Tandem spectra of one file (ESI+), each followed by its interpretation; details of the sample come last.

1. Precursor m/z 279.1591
(149.0235, 1000) (C8H5O3+),
(279.1593, 158) (C16H23O4+ (precursor)),
(261.1486, 105) (C16H21O3+ (loss of H2O)),
(215.0339, 105),
(219.1018, 102) (C13H15O3+ (loss of C3H8O)),
(140.0707, 97),
(233.1174, 93) (C14H17O3+ (loss of C2H6O)),
(247.0603, 77),
(187.0391, 73),
(205.0862, 73) (C12H13O3+ (loss of C4H10O)),
(173.0963, 70) (C12H13O+),
(201.0911, 65) (C13H13O2+ (loss of C3H10O2)),
(233.1538, 62) (C15H21O2+ (loss of CH2O2)),
(247.0966, 59),
(159.0806, 58) (C11H11O+),
(219.1380, 54) (C14H19O2+ (loss of C2H4O2)),
(57.0702, 52) (C4H9+),
(261.1109, 52),
(191.1066, 51) (C12H15O2+ (loss of C4H8O2)),
(205.1227, 50) (C13H17O2+ (loss of C3H6O2)),
(177.0912, 49) (C11H13O2+),
(145.1013, 46) (C11H13+),
(219.0656, 43),
(187.1120, 40) (C13H15O+ (loss of C3H8O3))
Which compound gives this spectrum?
[M+H]+ of C16H22O4; a weak lead is Dibutyl phthalate, CCCCOC(=O)c1ccccc1C(=O)OCCCC or something close to it. Confidence 0.52. Eluted at 891 s.
Chance of each structure for C16H22O4 [M+H]+: 52% Dibutyl phthalate, CCCCOC(=O)c1ccccc1C(=O)OCCCC | 13% Diisobutyl phthalate, CC(C)COC(=O)c1ccccc1C(=O)OCC(C)C | 5% di-sec-butyl phthalate, CCC(C)OC(=O)c1ccccc1C(=O)OC(C)CC | 3% Octyl hydrogen phthalate, CCCCCCCCOC(=O)c1ccccc1C(=O)O | 27% none of these

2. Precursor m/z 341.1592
(323.1472, 1000),
(263.1281, 990) (C15H19O4+ (loss of C2H6O3)),
(291.1222, 790) (C16H19O5+ (loss of CH6O2)),
(309.1335, 760) (C16H21O6+ (loss of CH4O)),
(231.1018, 730) (C14H15O3+),
(203.1068, 664) (C13H15O2+),
(249.1125, 658) (C14H17O4+ (loss of C3H8O3)),
(245.1176, 649) (C15H17O3+ (loss of C2H8O4)),
(217.1225, 643) (C14H17O2+),
(281.1387, 612) (C15H21O5+ (loss of C2H4O2)),
(221.1175, 604) (C13H17O3+),
(277.1437, 554) (C16H21O4+ (loss of CH2O2 + H2O)),
(295.1540, 529) (C16H23O5+ (loss of CH2O2)),
(189.0909, 528) (C12H13O2+),
(207.1015, 499) (C12H15O3+),
(235.0968, 494) (C13H15O4+),
(175.1117, 492) (C12H15O+),
(249.0768, 490),
(235.1332, 480) (C14H19O3+),
(217.0857, 472),
(221.0809, 460) (C12H13O4+),
(263.0920, 453) (C14H15O5+ (loss of C3H10O2)),
(177.0910, 441) (C11H13O2+),
(309.0973, 437),
(175.0754, 435) (C11H11O2+),
(119.0855, 430) (C9H11+),
(161.0960, 428) (C11H13O+),
(281.1021, 421) (C14H17O6+ (loss of C3H8O))
Best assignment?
Ion C17H25O7+, likely [M+H]+ of C17H24O7; structure open. Confidence 0.94. Eluted at 892 s.

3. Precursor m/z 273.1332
(205.1224, 1000),
(223.0965, 840) (C12H15O4+ (loss of CH6O2)),
(195.1017, 671) (C11H15O3+ (loss of C2H6O3)),
(163.0754, 583) (C10H11O2+),
(177.0910, 485) (C11H13O2+ (loss of C2H8O4)),
(181.0860, 480) (C10H13O3+ (loss of C3H8O3)),
(213.0913, 467),
(135.0805, 466) (C9H11O+),
(177.1275, 445) (C12H17O+ (loss of CH4O5)),
(241.1080, 439) (C12H17O5+ (loss of CH4O)),
(213.1277, 427),
(141.0909, 401) (C8H13O2+),
(227.1069, 369),
(209.0810, 352) (C11H13O4+ (loss of C2H8O2)),
(123.0804, 344) (C8H11O+),
(187.1118, 343),
(241.1436, 330),
(223.1327, 326),
(195.1379, 326) (C12H19O2+ (loss of CH2O4)),
(227.1425, 324),
(199.1119, 320),
(255.1374, 313),
(95.0856, 302) (C7H11+),
(111.0440, 300) (C6H7O2+),
(157.1013, 285) (C12H13+),
(255.1220, 283) (C13H19O5+ (loss of H2O)),
(209.1171, 282) (C12H17O3+ (loss of CH2O2 + H2O)),
(145.1013, 276) (C11H13+)
Best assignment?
Ion C13H21O6+, likely [M+H]+ of C13H20O6; structure open. Confidence 0.86. Eluted at 880 s.

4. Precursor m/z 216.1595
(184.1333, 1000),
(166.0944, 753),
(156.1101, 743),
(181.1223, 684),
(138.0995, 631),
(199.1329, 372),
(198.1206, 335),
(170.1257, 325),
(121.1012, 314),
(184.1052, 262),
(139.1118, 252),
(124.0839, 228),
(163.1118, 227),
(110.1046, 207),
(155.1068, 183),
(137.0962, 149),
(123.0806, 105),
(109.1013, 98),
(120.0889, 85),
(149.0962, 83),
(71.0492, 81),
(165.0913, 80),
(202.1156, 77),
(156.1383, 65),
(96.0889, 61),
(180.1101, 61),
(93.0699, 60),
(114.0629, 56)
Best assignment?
The ion is C11H22NO3+. Much of the strong signal is not assigned to this ion. Eluted at 885 s.

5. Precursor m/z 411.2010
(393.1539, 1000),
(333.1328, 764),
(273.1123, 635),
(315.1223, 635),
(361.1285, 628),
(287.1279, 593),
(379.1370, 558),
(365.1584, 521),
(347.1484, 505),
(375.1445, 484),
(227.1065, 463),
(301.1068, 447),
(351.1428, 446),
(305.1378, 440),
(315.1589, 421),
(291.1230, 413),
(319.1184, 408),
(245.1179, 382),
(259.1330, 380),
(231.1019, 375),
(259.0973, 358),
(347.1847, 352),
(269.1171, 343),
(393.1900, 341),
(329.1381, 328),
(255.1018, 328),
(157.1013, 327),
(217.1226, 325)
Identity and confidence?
Ion C21H31O8+, likely [M+H]+ of C21H30O8; structure open. Eluted at 870 s.

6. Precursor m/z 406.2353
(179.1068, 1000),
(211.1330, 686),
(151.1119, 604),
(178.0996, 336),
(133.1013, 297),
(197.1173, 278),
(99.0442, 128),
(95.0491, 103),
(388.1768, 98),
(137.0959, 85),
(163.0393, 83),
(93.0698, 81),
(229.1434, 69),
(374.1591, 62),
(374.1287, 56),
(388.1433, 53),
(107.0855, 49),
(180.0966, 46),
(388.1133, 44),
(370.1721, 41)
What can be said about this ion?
Ranked ion formulas (unconfirmed): C19H37NO6P+ (79% of fragment height). Low-mass fragments fit 151.1119 C10H15O+, 137.0959 C9H13O+, 133.1013 C10H13+, 99.0442 C5H7O2+, 95.0491 C6H7O+, 93.0698 C7H9+. Eluted at 890 s.

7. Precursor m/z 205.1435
(87.0441, 1000) (C4H7O2+),
(163.0391, 236),
(145.0649, 137),
(149.0235, 133),
(143.1068, 131) (C8H15O2+ (loss of C2H6O2)),
(145.1013, 123),
(177.0912, 119),
(159.1170, 118),
(187.0756, 85),
(187.1118, 81),
(163.1118, 73),
(117.0699, 71) (C9H9+ (loss of CH12O4)),
(131.0856, 55),
(159.0807, 51),
(163.0755, 49),
(105.0336, 43),
(177.1276, 40)
What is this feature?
Ion C10H21O4+, likely [M+H]+ of C10H20O4; structure open. Confidence 0.79. Eluted at 904 s.

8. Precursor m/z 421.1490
(421.1488, 1000) (C21H25O9+ (precursor)),
(403.1751, 872),
(403.1388, 572) (C21H23O8+ (loss of H2O)),
(343.1533, 550) (C20H23O5+ (loss of CH2O4)),
(357.1696, 544),
(375.1439, 511) (C20H23O7+ (loss of CH2O2)),
(385.1639, 449),
(325.1430, 443) (C20H21O4+ (loss of CH4O5)),
(343.1172, 439) (C19H19O6+ (loss of C2H6O3)),
(315.1225, 436) (C18H19O5+),
(329.1379, 434) (C19H21O5+ (loss of C2H4O4)),
(389.1586, 424),
(375.1801, 421),
(283.1330, 400) (C18H19O3+),
(361.1630, 391),
(371.1477, 383),
(315.1595, 376) (C19H23O4+),
(255.1017, 357) (C16H15O3+),
(357.1331, 351) (C20H21O6+ (loss of CH2O2 + H2O)),
(269.1171, 336) (C17H17O3+),
(339.1587, 317),
(241.1226, 312) (C16H17O2+),
(361.1274, 308) (C19H21O7+ (loss of C2H4O2)),
(297.1480, 304) (C19H21O3+),
(287.1280, 297) (C17H19O4+),
(389.1222, 291) (C20H21O8+ (loss of CH4O)),
(269.1535, 282) (C18H21O2+),
(265.1229, 277) (C18H17O2+)
What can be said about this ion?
Best ion formula, uncertain: C21H25O9+. This spectrum alone may not be enough to confirm it. Confidence 0.54. Eluted at 876 s.

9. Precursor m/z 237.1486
(237.1486, 1000) (C14H21O3+ (precursor)),
(177.0911, 320) (C11H13O2+ (loss of C3H8O)),
(205.0861, 290),
(123.0805, 168) (C8H11O+),
(159.1169, 151) (C12H15+ (loss of C2H6O3)),
(178.0994, 124) (C11H14O2+•),
(219.1381, 117) (C14H19O2+ (loss of H2O)),
(181.0859, 95) (C10H13O3+ (loss of C4H8)),
(163.0754, 75) (C10H11O2+ (loss of C4H10O)),
(191.1067, 69) (C12H15O2+ (loss of C2H6O)),
(219.1018, 67),
(177.1274, 63) (C12H17O+ (loss of C2H4O2)),
(135.0804, 58) (C9H11O+),
(159.0806, 54) (C11H11O+ (loss of C3H10O2)),
(149.0962, 52) (C10H13O+ (loss of C4H8O2)),
(131.0857, 46) (C10H11+),
(163.1117, 44) (C11H15O+ (loss of C3H6O2)),
(85.0284, 42) (C4H5O2+),
(117.0699, 40) (C9H9+),
(209.1175, 39) (C12H17O3+ (loss of C2H4)),
(109.0649, 36) (C7H9O+),
(191.1431, 33) (C13H19O+ (loss of CH2O2)),
(133.1011, 33) (C10H13+),
(161.0960, 31) (C11H13O+ (loss of C3H8O2)),
(173.1326, 30) (C13H17+ (loss of CH2O2 + H2O)),
(135.1167, 29) (C10H15+),
(151.0754, 29) (C9H11O2+ (loss of C5H10O)),
(137.0600, 29) (C8H9O2+)
Best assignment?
Ion C14H21O3+, likely [M+H]+ of C14H20O3; structure open. Confidence 0.83. Eluted at 888 s.

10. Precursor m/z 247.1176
(115.0754, 1000) (C6H11O2+),
(111.0441, 478) (C6H7O2+),
(165.0911, 412) (C10H13O2+ (loss of CH6O4)),
(161.0809, 344) (C7H13O4+ (loss of C4H6O2)),
(129.0547, 283) (C6H9O3+),
(201.1274, 242),
(143.0704, 230) (C7H11O3+),
(187.0755, 228),
(187.1118, 207),
(137.0962, 187) (C9H13O+),
(229.1225, 175),
(173.0961, 167),
(229.0863, 155),
(201.0910, 153),
(159.1169, 151),
(145.1012, 140),
(127.0754, 139) (C7H11O2+),
(173.0598, 138),
(119.0856, 124) (C9H11+),
(197.1171, 119),
(145.0649, 116) (C10H9O+),
(155.0703, 114) (C8H11O3+ (loss of C3H8O3)),
(159.0806, 112),
(55.0545, 111) (C4H7+),
(215.0708, 102),
(163.0755, 100) (C10H11O2+ (loss of CH8O4)),
(219.1380, 98),
(219.1017, 95)
Identity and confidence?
Ion C11H19O6+, likely [M+H]+ of C11H18O6; structure open. Confidence 0.87. Eluted at 903 s.

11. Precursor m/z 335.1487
(335.1476, 1000) (C18H23O6+ (precursor)),
(317.1383, 604) (C18H21O5+ (loss of H2O)),
(289.1435, 522) (C17H21O4+ (loss of CH2O2)),
(317.1740, 345),
(271.1331, 328) (C17H19O3+ (loss of CH2O2 + H2O)),
(229.1224, 322) (C15H17O2+),
(257.1172, 312) (C16H17O3+ (loss of C2H6O3)),
(243.1383, 297) (C16H19O2+ (loss of C2H4O4)),
(275.1275, 292) (C16H19O4+ (loss of C2H4O2)),
(215.1071, 232) (C14H15O2+),
(299.1642, 207),
(299.1280, 189) (C18H19O4+ (loss of 2 H2O)),
(271.1688, 188),
(201.0911, 183) (C13H13O2+),
(303.1197, 183),
(187.1118, 178) (C13H15O+),
(229.0859, 177) (C14H13O3+),
(247.1328, 175) (C15H19O3+ (loss of C3H4O3)),
(243.1017, 167) (C15H15O3+ (loss of C3H8O3)),
(171.1170, 166) (C13H15+),
(145.1013, 160) (C11H13+),
(289.1802, 159),
(261.1485, 159) (C16H21O3+ (loss of C2H2O3)),
(159.1169, 157) (C12H15+),
(173.0962, 156) (C12H13O+),
(289.1072, 156) (C16H17O5+ (loss of C2H6O)),
(211.1121, 151) (C15H15O+),
(201.1272, 145) (C14H17O+)
Which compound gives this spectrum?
Ion C18H23O6+, likely [M+H]+ of C18H22O6; structure open. Confidence 0.80. Eluted at 874 s.

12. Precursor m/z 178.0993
(178.0994, 1000) (C8H17ClNO+ (precursor)),
(97.1012, 285) (C7H13+ (loss of CH4ClNO)),
(83.0856, 204) (C6H11+ (loss of C2H6ClNO)),
(125.0962, 190),
(142.1227, 78) (C8H16NO+ (loss of HCl)),
(55.0545, 67) (C4H7+),
(100.1121, 42) (C6H14N+ (loss of C2H3ClO)),
(107.0855, 40),
(86.0600, 38) (C4H8NO+ (loss of C4H9Cl)),
(57.0701, 33) (C4H9+),
(100.0758, 31) (C5H10NO+ (loss of C3H7Cl)),
(69.0337, 21) (C4H5O+),
(81.0699, 12) (C6H9+ (loss of C2H8ClNO))
Identity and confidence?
[M+H]+ of C8H16ClNO; best candidate, uncertain: 8-chlorooctanamide, NC(=O)CCCCCCCCl. Confidence 0.63. Eluted at 890 s.
Chance of each structure for C8H16ClNO [M+H]+: 63% 8-chlorooctanamide, NC(=O)CCCCCCCCl | 37% none of these

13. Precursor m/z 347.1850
(347.1854, 1000) (C20H27O5+ (precursor)),
(329.1745, 764) (C20H25O4+ (loss of H2O)),
(329.1383, 591),
(301.1436, 537) (C18H21O4+ (loss of C2H6O)),
(311.1642, 425) (C20H23O3+ (loss of 2 H2O)),
(287.1278, 412) (C17H19O4+ (loss of C3H8O)),
(283.1692, 412) (C19H23O2+ (loss of CH2O2 + H2O)),
(201.1274, 405) (C14H17O+),
(301.1796, 391) (C19H25O3+ (loss of CH2O2)),
(241.1223, 389) (C16H17O2+),
(229.1225, 380) (C15H17O2+),
(269.1533, 333) (C18H21O2+ (loss of C2H6O3)),
(283.1330, 298) (C18H19O3+ (loss of C2H8O2)),
(287.1641, 296) (C18H23O3+ (loss of C2H4O2)),
(227.1067, 295) (C15H15O2+),
(269.1171, 277) (C17H17O3+ (loss of C3H10O2)),
(255.1380, 269) (C17H19O2+ (loss of C3H8O3)),
(199.1119, 248) (C14H15O+),
(171.1170, 242) (C13H15+),
(315.1215, 240),
(245.1176, 214) (C15H17O3+),
(241.1588, 213) (C17H21O+),
(213.1277, 211) (C15H17O+),
(273.1118, 210) (C16H17O4+ (loss of C4H10O)),
(273.1486, 200) (C17H21O3+ (loss of C3H6O2)),
(259.1327, 198) (C16H19O3+ (loss of C4H8O2)),
(183.1168, 197) (C14H15+),
(255.1010, 192)
What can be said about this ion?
Ion C20H27O5+, likely [M+H]+ of C20H26O5; structure open. Confidence 0.72. Eluted at 897 s.

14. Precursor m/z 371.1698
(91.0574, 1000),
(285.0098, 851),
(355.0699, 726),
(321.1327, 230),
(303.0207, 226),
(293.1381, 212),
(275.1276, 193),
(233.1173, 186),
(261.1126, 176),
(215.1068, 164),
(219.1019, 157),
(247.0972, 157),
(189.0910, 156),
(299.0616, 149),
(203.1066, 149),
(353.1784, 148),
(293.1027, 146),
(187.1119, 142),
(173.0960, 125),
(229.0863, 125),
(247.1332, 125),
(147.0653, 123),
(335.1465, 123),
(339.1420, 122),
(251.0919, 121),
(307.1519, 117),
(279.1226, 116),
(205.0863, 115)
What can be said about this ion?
Likely siloxane background ion. Confidence 0.95. Eluted at 898 s.

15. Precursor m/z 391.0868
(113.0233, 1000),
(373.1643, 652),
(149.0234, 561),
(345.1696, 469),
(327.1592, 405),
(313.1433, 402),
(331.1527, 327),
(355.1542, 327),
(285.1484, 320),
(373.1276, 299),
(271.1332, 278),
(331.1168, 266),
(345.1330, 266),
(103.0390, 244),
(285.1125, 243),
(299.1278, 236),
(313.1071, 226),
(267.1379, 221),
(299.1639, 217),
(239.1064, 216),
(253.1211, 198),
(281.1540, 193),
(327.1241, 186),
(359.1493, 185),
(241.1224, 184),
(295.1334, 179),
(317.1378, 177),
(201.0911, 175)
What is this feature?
Low-mass fragments fit 113.0233 C5H5O3+, 103.0390 C4H7O3+. Eluted at 881 s.

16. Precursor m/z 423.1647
(423.1648, 1000) (C21H27O9+ (precursor)),
(345.1324, 821),
(405.1544, 807) (C21H25O8+ (loss of H2O)),
(405.1906, 661),
(317.1384, 658) (C18H21O5+),
(363.1436, 560) (C19H23O7+ (loss of C2H4O2)),
(377.1579, 507),
(359.1477, 498),
(327.1233, 495) (C19H19O5+ (loss of C2H8O4)),
(373.1646, 485),
(387.1792, 468),
(257.1172, 467) (C16H17O3+),
(359.1851, 463),
(345.1694, 453) (C20H25O5+ (loss of CH2O4)),
(331.1171, 450) (C18H19O6+ (loss of C3H8O3)),
(299.1274, 448) (C18H19O4+),
(285.1125, 447) (C17H17O4+),
(243.1018, 440) (C15H15O3+),
(327.1588, 424) (C20H23O4+ (loss of CH4O5)),
(331.1529, 409),
(313.1064, 405) (C18H17O5+),
(391.1393, 391) (C20H23O8+ (loss of CH4O)),
(285.1483, 386) (C18H21O3+),
(373.1268, 384),
(299.1638, 384) (C19H23O3+),
(215.1069, 378) (C14H15O2+),
(313.1433, 372) (C19H21O4+),
(303.1218, 362)
What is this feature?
Ion C21H27O9+, likely [M+H]+ of C21H26O9; structure open. Confidence 0.87. Eluted at 901 s.

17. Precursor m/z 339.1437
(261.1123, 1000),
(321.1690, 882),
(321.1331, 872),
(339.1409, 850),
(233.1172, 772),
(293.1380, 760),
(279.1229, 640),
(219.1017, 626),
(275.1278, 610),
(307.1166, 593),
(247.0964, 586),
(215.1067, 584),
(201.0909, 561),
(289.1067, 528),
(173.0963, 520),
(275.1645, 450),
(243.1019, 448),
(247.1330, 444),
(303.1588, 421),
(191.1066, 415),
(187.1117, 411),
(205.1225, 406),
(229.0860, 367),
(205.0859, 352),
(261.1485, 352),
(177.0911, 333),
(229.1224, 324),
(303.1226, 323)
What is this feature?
Precursor loses H2O to 321.1331, CH2O2 to 293.1380, C2H4O2 to 279.1229, CH2O2 + H2O to 275.1278. Eluted at 869 s.

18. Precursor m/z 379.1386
(361.1645, 1000),
(379.1379, 760) (C19H23O8+ (precursor)),
(315.1589, 655),
(333.1690, 570),
(301.1432, 561) (C18H21O4+ (loss of CH2O4)),
(361.1273, 540),
(333.1329, 498) (C18H21O6+ (loss of CH2O2)),
(343.1540, 416),
(301.1071, 410) (C17H17O5+ (loss of C2H6O3)),
(255.1382, 398) (C17H19O2+),
(287.1280, 389) (C17H19O4+ (loss of C2H4O4)),
(273.1129, 381) (C16H17O4+),
(319.1167, 376),
(347.1107, 342),
(259.0968, 340) (C15H15O4+),
(315.1215, 336),
(255.1014, 333) (C16H15O3+),
(283.1331, 333) (C18H19O3+ (loss of CH4O5)),
(241.1226, 317) (C16H17O2+),
(227.1068, 316) (C15H15O2+),
(319.1525, 311),
(199.1119, 304) (C14H15O+),
(259.1333, 290) (C16H19O3+),
(273.1489, 289) (C17H21O3+),
(297.1484, 281),
(287.1639, 270),
(245.1174, 268) (C15H17O3+),
(269.1179, 263) (C17H17O3+)
Best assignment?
Best ion formula, uncertain: C19H23O8+. Confidence 0.81. Eluted at 868 s.

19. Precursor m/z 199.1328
(139.0755, 1000) (C8H11O2+ (loss of C3H8O)),
(167.0704, 569),
(125.0598, 336) (C7H9O2+ (loss of C4H10O)),
(181.1223, 203) (C11H17O2+ (loss of H2O)),
(111.0805, 191) (C7H11O+ (loss of C4H8O2)),
(163.1118, 166) (C11H15O+ (loss of 2 H2O)),
(93.0700, 155) (C7H9+),
(121.1012, 154) (C9H13+ (loss of C2H6O3)),
(69.0700, 136) (C5H9+),
(111.1169, 121) (C8H15+ (loss of C3H4O3)),
(111.0441, 115) (C6H7O2+ (loss of C5H12O)),
(121.0649, 95) (C8H9O+ (loss of C3H10O2)),
(135.1169, 85) (C10H15+ (loss of CH2O2 + H2O)),
(97.0649, 77) (C6H9O+),
(153.1275, 68) (C10H17O+ (loss of CH2O2)),
(83.0856, 57) (C6H11+),
(199.1327, 57) (C11H19O3+ (precursor)),
(149.0599, 55),
(107.0856, 52) (C8H11+ (loss of C3H8O3)),
(153.0911, 50) (C9H13O2+ (loss of C2H6O)),
(123.0805, 42) (C8H11O+ (loss of C3H8O2))
Best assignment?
Ion C11H19O3+, likely [M+H]+ of C11H18O3; structure open. Confidence 0.75. Eluted at 872 s.

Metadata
Listed for the study as a whole: Synechococcus, environmental samples
Mass spectrometer: Q Exactive HF
Preparation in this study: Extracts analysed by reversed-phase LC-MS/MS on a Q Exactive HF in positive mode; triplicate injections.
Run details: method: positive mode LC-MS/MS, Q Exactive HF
Study: DOM Interlab-LCMS 2021 - Lab24
Keywords: InterLab Study, DOM
Repository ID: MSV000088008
